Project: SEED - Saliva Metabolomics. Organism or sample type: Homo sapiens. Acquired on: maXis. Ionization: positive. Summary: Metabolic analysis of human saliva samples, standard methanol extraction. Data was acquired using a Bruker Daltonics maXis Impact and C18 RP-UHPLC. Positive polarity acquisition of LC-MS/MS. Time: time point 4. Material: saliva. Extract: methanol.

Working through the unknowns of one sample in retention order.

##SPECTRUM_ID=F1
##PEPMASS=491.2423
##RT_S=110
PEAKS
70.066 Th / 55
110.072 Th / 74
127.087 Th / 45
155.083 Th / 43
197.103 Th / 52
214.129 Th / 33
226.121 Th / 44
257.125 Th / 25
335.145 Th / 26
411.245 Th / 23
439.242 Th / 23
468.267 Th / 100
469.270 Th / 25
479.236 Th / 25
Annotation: Low-mass fragments fit 70.066 C4H8N+. Commonly read as 70.066 (proline immonium), though other structures fit.

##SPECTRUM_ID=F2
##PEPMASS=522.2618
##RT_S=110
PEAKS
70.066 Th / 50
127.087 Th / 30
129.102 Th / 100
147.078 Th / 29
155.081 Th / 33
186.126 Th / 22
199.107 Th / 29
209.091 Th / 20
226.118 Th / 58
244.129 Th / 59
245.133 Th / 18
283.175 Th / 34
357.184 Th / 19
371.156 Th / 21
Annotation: Low-mass fragments fit 70.066 C4H8N+. Commonly read as 70.066 (proline immonium), though other structures fit.

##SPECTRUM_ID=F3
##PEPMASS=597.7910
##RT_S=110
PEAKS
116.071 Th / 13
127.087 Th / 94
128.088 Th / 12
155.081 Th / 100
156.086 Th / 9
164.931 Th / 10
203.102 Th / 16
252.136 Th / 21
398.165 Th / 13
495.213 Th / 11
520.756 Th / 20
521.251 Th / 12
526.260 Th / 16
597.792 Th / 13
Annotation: Low-mass fragments fit 116.071 C5H10NO2+.

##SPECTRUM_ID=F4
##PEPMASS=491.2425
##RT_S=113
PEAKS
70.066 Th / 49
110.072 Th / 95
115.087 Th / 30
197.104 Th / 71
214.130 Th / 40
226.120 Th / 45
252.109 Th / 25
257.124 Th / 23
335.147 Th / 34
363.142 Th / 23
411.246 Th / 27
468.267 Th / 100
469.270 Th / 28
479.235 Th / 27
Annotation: Low-mass fragments fit 115.087 C5H11N2O+, 70.066 C4H8N+. Commonly read as 70.066 (proline immonium), though other structures fit.

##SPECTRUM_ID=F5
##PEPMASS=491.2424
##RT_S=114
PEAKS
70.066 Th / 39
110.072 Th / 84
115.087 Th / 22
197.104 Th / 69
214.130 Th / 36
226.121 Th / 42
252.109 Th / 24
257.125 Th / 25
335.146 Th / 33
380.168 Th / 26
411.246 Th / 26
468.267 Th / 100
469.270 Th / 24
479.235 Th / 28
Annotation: Low-mass fragments fit 115.087 C5H11N2O+, 70.066 C4H8N+. Commonly read as 70.066 (proline immonium), though other structures fit.

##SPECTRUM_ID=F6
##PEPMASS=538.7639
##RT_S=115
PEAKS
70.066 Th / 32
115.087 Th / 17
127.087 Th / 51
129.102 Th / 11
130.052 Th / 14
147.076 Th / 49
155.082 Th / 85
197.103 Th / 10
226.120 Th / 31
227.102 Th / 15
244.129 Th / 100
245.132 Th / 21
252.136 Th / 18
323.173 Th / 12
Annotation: Low-mass fragments fit 147.076 C5H11N2O3+, 115.087 C5H11N2O+, 70.066 C4H8N+. Commonly read as 70.066 (proline immonium), though other structures fit.

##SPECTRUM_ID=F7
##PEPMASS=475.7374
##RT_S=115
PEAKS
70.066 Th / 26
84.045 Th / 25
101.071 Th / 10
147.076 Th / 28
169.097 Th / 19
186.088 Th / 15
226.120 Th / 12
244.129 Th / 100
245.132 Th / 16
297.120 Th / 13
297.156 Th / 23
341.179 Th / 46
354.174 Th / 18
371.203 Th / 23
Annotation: Low-mass fragments fit 147.076 C5H11N2O3+, 101.071 C4H9N2O+, 84.045 C4H6NO+, 70.066 C4H8N+. Commonly read as 84.045 (glutamate or glutamine fragment), 70.066 (proline immonium), though other structures fit.

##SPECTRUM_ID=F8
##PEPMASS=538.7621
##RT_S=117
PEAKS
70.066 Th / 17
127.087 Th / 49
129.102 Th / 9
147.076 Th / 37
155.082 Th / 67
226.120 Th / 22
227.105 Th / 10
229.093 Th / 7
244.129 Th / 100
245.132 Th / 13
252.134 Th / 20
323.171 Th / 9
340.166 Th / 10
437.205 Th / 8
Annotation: Low-mass fragments fit 147.076 C5H11N2O3+, 70.066 C4H8N+. Commonly read as 70.066 (proline immonium), though other structures fit.

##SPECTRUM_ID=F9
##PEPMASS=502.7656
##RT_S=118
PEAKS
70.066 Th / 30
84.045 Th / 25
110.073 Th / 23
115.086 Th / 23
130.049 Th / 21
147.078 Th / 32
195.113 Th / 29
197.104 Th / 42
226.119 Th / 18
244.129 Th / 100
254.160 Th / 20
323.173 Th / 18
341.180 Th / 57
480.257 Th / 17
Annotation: Low-mass fragments fit 84.045 C4H6NO+, 70.066 C4H8N+. Commonly read as 84.045 (glutamate or glutamine fragment), 70.066 (proline immonium), though other structures fit.

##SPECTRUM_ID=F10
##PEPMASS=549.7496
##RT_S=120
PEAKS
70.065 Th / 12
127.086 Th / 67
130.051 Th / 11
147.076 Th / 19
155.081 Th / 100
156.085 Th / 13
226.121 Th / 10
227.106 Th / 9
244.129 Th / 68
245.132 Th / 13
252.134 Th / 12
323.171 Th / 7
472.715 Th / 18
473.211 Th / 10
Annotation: Low-mass fragments fit 147.076 C5H11N2O3+, 130.051 C5H8NO3+, 70.065 C4H8N+.

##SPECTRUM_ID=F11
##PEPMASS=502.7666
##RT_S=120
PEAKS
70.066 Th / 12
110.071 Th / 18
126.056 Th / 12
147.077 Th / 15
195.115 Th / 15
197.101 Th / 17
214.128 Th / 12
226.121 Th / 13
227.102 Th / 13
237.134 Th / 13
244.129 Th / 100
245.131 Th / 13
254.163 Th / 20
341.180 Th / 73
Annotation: Low-mass fragments fit 70.066 C4H8N+.

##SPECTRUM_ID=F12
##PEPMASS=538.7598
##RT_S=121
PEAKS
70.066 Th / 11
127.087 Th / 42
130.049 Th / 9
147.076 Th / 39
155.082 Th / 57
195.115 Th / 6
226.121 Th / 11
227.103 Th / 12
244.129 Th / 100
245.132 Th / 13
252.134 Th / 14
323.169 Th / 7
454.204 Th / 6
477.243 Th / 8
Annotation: Low-mass fragments fit 147.076 C5H11N2O3+, 70.066 C4H8N+.

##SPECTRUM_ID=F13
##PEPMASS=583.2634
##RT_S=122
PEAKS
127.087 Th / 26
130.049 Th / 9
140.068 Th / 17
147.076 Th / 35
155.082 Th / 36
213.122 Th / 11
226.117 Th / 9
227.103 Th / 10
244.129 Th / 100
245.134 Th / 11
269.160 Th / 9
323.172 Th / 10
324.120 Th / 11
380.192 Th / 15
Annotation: Low-mass fragments fit 147.076 C5H11N2O3+.

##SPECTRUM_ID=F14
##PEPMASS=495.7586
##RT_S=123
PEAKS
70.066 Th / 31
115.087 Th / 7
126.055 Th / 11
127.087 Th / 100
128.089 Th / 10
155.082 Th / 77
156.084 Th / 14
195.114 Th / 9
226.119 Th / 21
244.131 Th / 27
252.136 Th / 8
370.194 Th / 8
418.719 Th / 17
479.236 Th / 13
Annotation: Low-mass fragments fit 115.087 C5H11N2O+, 70.066 C4H8N+. Commonly read as 70.066 (proline immonium), though other structures fit.

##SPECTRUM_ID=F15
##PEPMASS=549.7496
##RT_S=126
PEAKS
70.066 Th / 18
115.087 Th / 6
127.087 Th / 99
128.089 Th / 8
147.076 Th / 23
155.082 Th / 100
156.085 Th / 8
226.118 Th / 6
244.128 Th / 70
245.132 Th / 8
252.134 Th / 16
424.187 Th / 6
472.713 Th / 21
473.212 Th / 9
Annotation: Low-mass fragments fit 147.076 C5H11N2O3+, 115.087 C5H11N2O+, 70.066 C4H8N+. Commonly read as 70.066 (proline immonium), though other structures fit.

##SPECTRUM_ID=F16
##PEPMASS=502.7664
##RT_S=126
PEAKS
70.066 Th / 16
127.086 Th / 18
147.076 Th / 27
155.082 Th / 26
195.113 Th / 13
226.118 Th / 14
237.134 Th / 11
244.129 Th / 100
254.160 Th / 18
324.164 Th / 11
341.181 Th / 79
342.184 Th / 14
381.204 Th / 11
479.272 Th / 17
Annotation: Low-mass fragments fit 147.076 C5H11N2O3+, 70.066 C4H8N+. Commonly read as 70.066 (proline immonium), though other structures fit.

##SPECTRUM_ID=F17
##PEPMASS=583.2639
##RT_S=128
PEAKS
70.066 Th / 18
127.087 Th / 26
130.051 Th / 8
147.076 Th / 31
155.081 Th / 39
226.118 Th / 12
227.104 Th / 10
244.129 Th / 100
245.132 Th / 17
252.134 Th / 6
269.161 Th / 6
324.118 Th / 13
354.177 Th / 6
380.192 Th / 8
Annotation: Low-mass fragments fit 147.076 C5H11N2O3+, 130.051 C5H8NO3+, 70.066 C4H8N+. Commonly read as 70.066 (proline immonium), though other structures fit.

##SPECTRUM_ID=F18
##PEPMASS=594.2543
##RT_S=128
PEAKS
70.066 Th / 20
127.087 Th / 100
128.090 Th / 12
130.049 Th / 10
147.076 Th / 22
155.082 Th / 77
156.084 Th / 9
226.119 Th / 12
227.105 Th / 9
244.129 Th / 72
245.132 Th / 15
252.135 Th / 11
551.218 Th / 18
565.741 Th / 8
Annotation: Low-mass fragments fit 147.076 C5H11N2O3+, 70.066 C4H8N+. Commonly read as 70.066 (proline immonium), though other structures fit.

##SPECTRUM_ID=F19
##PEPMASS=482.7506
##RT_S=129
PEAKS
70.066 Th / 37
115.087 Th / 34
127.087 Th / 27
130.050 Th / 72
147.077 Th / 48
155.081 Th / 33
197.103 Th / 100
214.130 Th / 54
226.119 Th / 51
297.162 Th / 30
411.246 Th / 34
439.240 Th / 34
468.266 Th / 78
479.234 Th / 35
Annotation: Low-mass fragments fit 115.087 C5H11N2O+, 70.066 C4H8N+. Commonly read as 70.066 (proline immonium), though other structures fit.

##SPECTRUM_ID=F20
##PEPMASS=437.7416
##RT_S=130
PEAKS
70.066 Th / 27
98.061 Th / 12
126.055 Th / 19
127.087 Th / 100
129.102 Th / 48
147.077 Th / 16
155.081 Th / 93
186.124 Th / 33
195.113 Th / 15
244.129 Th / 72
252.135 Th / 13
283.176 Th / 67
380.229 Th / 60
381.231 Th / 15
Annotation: Low-mass fragments fit 147.077 C5H11N2O3+, 70.066 C4H8N+. Commonly read as 70.066 (proline immonium), though other structures fit.

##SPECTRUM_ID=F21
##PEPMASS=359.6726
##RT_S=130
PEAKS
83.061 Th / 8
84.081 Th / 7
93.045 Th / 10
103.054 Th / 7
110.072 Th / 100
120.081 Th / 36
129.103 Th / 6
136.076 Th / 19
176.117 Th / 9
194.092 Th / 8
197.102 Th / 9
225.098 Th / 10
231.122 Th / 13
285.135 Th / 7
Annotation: Low-mass fragments fit 120.081 C8H10N+, 84.081 C5H10N+, 83.061 C4H7N2+. Commonly read as 120.081 (phenylalanine immonium), though other structures fit.

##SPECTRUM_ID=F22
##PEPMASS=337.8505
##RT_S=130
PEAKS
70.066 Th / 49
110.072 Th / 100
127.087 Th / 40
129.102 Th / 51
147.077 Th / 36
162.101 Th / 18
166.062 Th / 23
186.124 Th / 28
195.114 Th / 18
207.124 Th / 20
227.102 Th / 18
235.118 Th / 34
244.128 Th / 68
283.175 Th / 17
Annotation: Low-mass fragments fit 70.066 C4H8N+. Commonly read as 70.066 (proline immonium), though other structures fit.

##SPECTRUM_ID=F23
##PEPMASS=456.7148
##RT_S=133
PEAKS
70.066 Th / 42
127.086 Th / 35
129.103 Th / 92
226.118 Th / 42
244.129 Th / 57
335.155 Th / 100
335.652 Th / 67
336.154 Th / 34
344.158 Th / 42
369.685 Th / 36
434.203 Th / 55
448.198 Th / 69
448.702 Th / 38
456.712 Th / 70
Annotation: Low-mass fragments fit 70.066 C4H8N+. Commonly read as 70.066 (proline immonium), though other structures fit.

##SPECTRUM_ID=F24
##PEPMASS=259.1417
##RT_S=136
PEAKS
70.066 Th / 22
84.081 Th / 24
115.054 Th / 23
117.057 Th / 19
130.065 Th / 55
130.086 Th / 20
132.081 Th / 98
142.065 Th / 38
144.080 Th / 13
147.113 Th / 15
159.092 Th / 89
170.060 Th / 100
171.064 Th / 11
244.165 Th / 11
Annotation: Low-mass fragments fit 147.113 C6H15N2O2+, 84.081 C5H10N+, 70.066 C4H8N+. Commonly read as 84.081 (lysine or pipecolate immonium), 70.066 (proline immonium), though other structures fit.

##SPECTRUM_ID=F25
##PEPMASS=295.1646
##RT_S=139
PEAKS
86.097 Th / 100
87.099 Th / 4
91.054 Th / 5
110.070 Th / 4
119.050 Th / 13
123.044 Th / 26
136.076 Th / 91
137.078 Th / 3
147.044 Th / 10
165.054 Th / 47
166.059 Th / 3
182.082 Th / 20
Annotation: Tentatively H-Leu-Tyr-OH, CC(C)CC(N)C(=O)NC(Cc1ccc(O)cc1)C(=O)O or a related isomer (C15H22N2O4, [M+H]+). Likely class: Carboxylic acids and derivatives. Confidence 0.57.
Chance of each structure for C15H22N2O4 [M+H]+: H-Leu-Tyr-OH, CC(C)CC(N)C(=O)NC(Cc1ccc(O)cc1)C(=O)O (0.57); Ile-Tyr, CCC(C)C(N)C(=O)NC(Cc1ccc(O)cc1)C(=O)O (0.09); something else (0.34)
Peak assignments: 86.097: C5H12N+; 91.054: C7H7+; 119.050: C8H7O+; 123.044: C7H7O2+; 136.076: C8H10NO+; 147.044: C9H7O2+; 165.054: C9H9O3+; 182.082: C9H12NO3+

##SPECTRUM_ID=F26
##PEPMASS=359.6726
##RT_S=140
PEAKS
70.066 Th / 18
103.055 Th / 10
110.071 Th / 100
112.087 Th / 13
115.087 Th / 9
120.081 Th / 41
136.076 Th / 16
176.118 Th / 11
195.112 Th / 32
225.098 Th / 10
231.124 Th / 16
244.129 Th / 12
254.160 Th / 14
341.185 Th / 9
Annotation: Low-mass fragments fit 115.087 C5H11N2O+, 103.055 C8H7+, 70.066 C4H8N+. Commonly read as 70.066 (proline immonium), though other structures fit.

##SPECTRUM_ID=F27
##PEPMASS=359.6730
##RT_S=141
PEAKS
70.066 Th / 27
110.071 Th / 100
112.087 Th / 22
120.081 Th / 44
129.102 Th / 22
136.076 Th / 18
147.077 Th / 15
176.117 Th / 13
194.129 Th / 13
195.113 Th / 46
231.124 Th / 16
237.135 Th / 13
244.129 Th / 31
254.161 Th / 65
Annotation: Low-mass fragments fit 147.077 C5H11N2O3+, 70.066 C4H8N+. Commonly read as 70.066 (proline immonium), though other structures fit.

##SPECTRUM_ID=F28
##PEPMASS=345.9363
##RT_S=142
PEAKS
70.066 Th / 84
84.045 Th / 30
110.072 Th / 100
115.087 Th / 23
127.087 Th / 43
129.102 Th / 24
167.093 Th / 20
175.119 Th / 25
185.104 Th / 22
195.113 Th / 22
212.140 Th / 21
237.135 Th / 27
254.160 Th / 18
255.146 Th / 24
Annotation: Low-mass fragments fit 115.087 C5H11N2O+, 84.045 C4H6NO+, 70.066 C4H8N+. Commonly read as 84.045 (glutamate or glutamine fragment), 70.066 (proline immonium), though other structures fit.

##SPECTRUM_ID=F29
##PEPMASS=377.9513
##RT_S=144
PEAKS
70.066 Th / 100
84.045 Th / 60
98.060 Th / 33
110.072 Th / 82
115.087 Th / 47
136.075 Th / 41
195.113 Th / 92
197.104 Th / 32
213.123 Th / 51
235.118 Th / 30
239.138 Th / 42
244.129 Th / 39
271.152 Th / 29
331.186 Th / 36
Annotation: Low-mass fragments fit 115.087 C5H11N2O+, 84.045 C4H6NO+, 70.066 C4H8N+. Commonly read as 84.045 (glutamate or glutamine fragment), 70.066 (proline immonium), though other structures fit.
